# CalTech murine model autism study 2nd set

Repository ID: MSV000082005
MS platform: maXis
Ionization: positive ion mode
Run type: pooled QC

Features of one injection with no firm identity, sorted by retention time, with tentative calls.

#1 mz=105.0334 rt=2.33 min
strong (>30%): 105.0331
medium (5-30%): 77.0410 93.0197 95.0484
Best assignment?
Best ion formula, uncertain: C7H5O+. May be an in-source fragment.

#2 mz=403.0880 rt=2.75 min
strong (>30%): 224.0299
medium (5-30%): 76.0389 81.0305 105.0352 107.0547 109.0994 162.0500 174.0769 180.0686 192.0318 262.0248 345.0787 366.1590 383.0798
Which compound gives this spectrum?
Mass differences fit HF to 383.0798. No formula scored well. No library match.

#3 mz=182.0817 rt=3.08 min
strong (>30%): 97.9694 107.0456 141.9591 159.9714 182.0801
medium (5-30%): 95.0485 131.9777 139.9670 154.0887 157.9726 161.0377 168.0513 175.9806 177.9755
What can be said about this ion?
Best ion formula, uncertain: C9H12NO3+. Some main peaks are unassigned, so the spectrum may be mixed.

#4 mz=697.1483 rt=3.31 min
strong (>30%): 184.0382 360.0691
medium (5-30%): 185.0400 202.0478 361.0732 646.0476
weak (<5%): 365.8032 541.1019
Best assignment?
Best ion formula, uncertain: C30H30N2NaO16+. Likely class: Organooxygen compounds. Confidence 0.87.
Annotated peaks: 202.0478: C9H9NNaO3+; 360.0691: C15H15NNaO8+

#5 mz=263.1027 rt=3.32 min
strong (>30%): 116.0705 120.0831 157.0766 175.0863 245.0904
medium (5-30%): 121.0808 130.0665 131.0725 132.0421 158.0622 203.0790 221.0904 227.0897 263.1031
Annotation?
Ion C13H15N2O4+, likely [M+H]+ of C13H14N2O4; structure open. Confidence 0.87.
Annotated peaks: 116.0705: C5H10NO2+ (loss of C8H5NO2); 130.0665: C9H8N+ (loss of C4H7NO4); 131.0725: C9H9N+•; 157.0766: C10H9N2+ (loss of C3H6O4); 175.0863: C10H11N2O+ (loss of C3H4O3); 263.1031: C13H15N2O4+ precursor

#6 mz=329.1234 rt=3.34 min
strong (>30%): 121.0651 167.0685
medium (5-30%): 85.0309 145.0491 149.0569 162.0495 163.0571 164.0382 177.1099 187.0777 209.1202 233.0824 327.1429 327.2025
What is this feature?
Composition C15H21O8+; not identified further. Some main peaks are unassigned, so the spectrum may be mixed.

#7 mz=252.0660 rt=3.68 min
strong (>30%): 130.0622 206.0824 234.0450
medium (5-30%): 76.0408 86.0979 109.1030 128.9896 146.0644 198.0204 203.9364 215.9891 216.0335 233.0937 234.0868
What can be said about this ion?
No formula scored well. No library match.

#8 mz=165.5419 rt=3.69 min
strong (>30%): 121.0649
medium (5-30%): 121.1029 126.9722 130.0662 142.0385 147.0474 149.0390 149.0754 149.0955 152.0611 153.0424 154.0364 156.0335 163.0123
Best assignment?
No formula scored well. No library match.
